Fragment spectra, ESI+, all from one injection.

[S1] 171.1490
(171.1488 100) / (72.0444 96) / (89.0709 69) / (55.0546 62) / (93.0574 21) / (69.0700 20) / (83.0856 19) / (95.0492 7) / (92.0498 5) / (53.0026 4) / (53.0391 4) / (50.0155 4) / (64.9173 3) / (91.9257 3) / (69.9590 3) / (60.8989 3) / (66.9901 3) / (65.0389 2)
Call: C9H19N2O+; most likely C9H18N2O as [M+H]+. No structure assigned. RT = 901 s.
Peak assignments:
  171.1488 C9H19N2O+ precursor
  93.0574 C6H7N+•
  92.0498 C6H6N+ loss of C3H13NO
  89.0709 C3H9N2O+ loss of C6H10
  83.0856 C6H11+ loss of C3H8N2O
  72.0444 C3H6NO+ loss of C6H13N
  69.0700 C5H9+
  55.0546 C4H7+
  53.0391 C4H5+
  53.0026 C3HO+
Chance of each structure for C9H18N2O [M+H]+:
  3-Cyclohexyl-1,1-dimethylurea, CN(C)C(=O)NC1CCCCC1 29%
  something else 71%

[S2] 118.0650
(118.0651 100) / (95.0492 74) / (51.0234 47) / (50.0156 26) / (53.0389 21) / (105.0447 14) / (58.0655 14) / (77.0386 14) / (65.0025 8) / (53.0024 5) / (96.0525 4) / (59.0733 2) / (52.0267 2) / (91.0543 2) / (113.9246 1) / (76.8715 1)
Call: Ion formula C8H8N+; adduct and structure open. RT = 901 s

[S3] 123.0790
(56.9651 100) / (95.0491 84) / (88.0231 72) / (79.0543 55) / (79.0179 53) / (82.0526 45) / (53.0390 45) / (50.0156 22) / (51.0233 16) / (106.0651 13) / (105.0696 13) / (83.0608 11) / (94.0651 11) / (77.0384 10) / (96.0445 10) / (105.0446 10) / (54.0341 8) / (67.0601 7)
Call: Losses from the precursor: H2O to 105.0696, C2H6O to 77.0384. By mass alone: 105.0696 C8H9+, 94.0651 C6H8N+, 83.0608 C4H7N2+, 79.0543 C6H7+, 79.0179 C5H3O+, 77.0384 C6H5+, 54.0341 C3H4N+, 53.0390 C4H5+, 51.0233 C4H3+. No formula scored well. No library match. RT = 910 s

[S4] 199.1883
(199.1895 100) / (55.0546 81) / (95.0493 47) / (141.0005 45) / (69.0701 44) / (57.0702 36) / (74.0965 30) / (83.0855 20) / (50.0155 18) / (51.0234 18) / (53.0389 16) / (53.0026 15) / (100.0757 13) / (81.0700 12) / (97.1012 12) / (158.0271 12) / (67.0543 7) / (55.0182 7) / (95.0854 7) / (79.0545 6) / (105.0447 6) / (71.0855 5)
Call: C12H24NO+; most likely C12H23NO as [M+H]+. No structure assigned. What was isolated is the M+1 isotope of that ion. RT = 901 s

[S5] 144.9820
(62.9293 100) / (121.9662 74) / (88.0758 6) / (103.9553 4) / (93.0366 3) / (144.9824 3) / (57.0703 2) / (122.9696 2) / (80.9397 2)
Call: Likely inorganic or metal-containing ion. RT = 906 s

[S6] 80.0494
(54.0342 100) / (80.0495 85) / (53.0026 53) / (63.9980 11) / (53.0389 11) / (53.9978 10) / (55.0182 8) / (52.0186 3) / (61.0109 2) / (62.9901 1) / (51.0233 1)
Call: Ion formula C5H6N+; adduct and structure open. This scan alone may not settle the call. RT = 908 s.
Peak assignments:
  80.0495 C5H6N+ precursor
  54.0342 C3H4N+ loss of C2H2
  53.0389 C4H5+ loss of HCN

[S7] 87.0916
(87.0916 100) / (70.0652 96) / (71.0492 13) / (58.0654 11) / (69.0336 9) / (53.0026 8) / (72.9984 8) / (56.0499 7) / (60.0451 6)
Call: C4H11N2+; most likely C4H10N2 as [M+H]+. No structure assigned. RT = 908 s.
Peak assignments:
  87.0916 C4H11N2+ precursor
  70.0652 C4H8N+ loss of NH3
  58.0654 C3H8N+ loss of CH3N
  56.0499 C3H6N+ loss of CH5N
Chance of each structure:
  Piperazine, C1CNCCN1 as [M+H]+ 25%
  Butyronitrile, CCCC#N as [M+NH4]+ 4%
  3-iminobutan-2-amine, CC(=N)C(C)N as [M+H]+ 3%
  something else 68%

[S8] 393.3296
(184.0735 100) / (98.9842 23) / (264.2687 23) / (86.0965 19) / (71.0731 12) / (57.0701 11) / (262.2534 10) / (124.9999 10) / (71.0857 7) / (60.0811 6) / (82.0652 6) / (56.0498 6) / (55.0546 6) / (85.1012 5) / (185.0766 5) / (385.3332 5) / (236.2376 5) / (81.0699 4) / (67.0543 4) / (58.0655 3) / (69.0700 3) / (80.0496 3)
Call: By mass alone: 86.0965 C5H12N+, 85.1012 C6H13+, 82.0652 C5H8N+, 71.0857 C5H11+, 60.0811 C3H10N+, 57.0701 C4H9+, 56.0498 C3H6N+, 55.0546 C4H7+. No formula scored well. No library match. RT = 910 s

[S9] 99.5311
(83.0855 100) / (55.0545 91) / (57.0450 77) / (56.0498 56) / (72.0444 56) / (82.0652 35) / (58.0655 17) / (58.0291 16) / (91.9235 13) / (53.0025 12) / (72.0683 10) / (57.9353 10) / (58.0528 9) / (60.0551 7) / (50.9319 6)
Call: No formula scored well. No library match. RT = 910 s

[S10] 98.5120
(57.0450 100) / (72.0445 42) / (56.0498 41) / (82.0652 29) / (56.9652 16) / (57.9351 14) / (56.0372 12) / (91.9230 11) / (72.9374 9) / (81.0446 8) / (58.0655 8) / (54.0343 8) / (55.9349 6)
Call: No formula scored well. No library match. RT = 911 s

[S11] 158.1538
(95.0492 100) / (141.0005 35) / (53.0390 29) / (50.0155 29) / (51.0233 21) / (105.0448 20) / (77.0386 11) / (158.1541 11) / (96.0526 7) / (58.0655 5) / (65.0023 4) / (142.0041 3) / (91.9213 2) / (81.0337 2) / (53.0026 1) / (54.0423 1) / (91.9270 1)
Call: No formula scored well. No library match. RT = 903 s

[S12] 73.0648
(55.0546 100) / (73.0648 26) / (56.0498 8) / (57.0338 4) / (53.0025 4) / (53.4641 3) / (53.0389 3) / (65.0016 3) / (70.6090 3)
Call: C4H9O+; most likely C4H8O as [M+H]+. No structure assigned. RT = 900 s.
Peak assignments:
  73.0648 C4H9O+ precursor
  57.0338 C3H5O+ loss of CH4
  55.0546 C4H7+ loss of H2O
Chance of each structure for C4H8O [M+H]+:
  2-methylpropanal, CC(C)C=O 26%
  Butanone, CCC(C)=O 14%
  Butanal, CCCC=O 13%
  Tetrahydrofuran, C1CCOC1 5%
  something else 42%

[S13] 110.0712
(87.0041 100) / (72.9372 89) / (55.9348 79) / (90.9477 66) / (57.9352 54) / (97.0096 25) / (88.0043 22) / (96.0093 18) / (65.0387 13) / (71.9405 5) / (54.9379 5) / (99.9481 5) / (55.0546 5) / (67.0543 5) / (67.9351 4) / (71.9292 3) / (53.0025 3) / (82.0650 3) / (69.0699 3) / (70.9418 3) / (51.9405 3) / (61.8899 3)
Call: Likely inorganic or metal-containing ion. This scan alone may not settle the call. RT = 900 s

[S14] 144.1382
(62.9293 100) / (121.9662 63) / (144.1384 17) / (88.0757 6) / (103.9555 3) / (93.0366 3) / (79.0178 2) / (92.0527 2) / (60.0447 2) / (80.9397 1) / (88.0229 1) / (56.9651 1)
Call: Tentative composition C8H18NO+. The call may need more than this one scan. Some main peaks are unassigned, so the spectrum may be mixed. RT = 900 s

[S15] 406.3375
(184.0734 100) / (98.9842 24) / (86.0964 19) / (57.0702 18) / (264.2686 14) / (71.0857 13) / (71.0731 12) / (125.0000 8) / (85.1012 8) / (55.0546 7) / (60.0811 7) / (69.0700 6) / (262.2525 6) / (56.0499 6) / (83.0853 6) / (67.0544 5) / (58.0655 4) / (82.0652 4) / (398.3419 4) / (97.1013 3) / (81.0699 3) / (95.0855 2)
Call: By mass alone: 86.0964 C5H12N+, 85.1012 C6H13+, 83.0853 C6H11+, 71.0857 C5H11+, 69.0700 C5H9+, 60.0811 C3H10N+, 57.0702 C4H9+, 56.0499 C3H6N+, 55.0546 C4H7+. No formula scored well. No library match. RT = 903 s

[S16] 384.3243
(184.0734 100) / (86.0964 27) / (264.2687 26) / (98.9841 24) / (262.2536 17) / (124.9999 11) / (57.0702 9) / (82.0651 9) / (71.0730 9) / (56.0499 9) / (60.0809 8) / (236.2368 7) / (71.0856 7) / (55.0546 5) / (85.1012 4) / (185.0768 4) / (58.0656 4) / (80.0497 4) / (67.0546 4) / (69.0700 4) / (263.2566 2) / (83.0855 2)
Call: By mass alone: 86.0964 C5H12N+, 82.0651 C5H8N+, 71.0856 C5H11+, 60.0809 C3H10N+, 57.0702 C4H9+, 56.0499 C3H6N+. No formula scored well. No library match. RT = 911 s

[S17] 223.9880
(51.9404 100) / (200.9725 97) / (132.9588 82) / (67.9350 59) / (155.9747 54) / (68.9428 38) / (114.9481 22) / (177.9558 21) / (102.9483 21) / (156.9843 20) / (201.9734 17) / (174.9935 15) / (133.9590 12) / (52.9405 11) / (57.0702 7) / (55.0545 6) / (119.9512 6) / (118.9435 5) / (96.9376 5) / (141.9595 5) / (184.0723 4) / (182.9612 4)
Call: Likely inorganic or metal-containing ion. RT = 909 s

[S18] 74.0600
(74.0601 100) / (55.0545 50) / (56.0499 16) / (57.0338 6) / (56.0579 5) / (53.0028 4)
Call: Ion formula C3H8NO+; adduct and structure open. This scan alone may not settle the call. RT = 902 s

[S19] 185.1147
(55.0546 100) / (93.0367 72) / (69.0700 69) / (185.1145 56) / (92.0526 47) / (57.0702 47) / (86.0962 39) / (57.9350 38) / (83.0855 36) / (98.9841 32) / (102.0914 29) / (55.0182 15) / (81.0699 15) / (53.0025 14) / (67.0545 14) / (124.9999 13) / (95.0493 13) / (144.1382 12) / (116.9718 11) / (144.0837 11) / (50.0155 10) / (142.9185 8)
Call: By mass alone: 57.0702 C4H9+. No formula scored well. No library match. RT = 909 s

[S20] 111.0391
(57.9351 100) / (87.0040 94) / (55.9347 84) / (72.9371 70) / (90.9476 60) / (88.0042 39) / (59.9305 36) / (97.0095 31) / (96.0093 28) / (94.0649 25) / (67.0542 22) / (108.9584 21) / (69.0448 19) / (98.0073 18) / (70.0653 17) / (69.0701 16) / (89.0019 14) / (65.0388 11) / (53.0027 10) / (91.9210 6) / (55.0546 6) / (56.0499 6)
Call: Likely inorganic or metal-containing ion. This scan alone may not settle the call. RT = 898 s

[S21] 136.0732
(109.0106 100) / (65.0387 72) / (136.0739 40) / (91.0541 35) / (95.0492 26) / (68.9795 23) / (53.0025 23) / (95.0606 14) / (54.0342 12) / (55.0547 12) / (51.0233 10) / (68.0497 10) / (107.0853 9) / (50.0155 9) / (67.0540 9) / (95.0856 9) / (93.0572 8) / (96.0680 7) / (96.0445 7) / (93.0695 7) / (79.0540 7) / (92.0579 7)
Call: By mass alone: 95.0606 C5H7N2+, 68.0497 C4H6N+, 67.0540 C5H7+, 55.0547 C4H7+, 54.0342 C3H4N+. No formula scored well. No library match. RT = 906 s

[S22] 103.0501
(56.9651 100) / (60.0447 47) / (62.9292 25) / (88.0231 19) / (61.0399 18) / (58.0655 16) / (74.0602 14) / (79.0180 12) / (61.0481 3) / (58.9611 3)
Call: C3H7N2O2+; most likely C3H6N2O2 as [M+H]+. No structure assigned. Some main peaks are unassigned, so the spectrum may be mixed. RT = 906 s

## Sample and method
Source: Homo sapiens
MS platform: Q Exactive
Study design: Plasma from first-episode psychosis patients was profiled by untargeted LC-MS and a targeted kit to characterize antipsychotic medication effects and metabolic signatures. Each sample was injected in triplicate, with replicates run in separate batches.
Sample metadata: material: plasma; method: 10 uL injection; clinical group: first episode psychosis
Dataset: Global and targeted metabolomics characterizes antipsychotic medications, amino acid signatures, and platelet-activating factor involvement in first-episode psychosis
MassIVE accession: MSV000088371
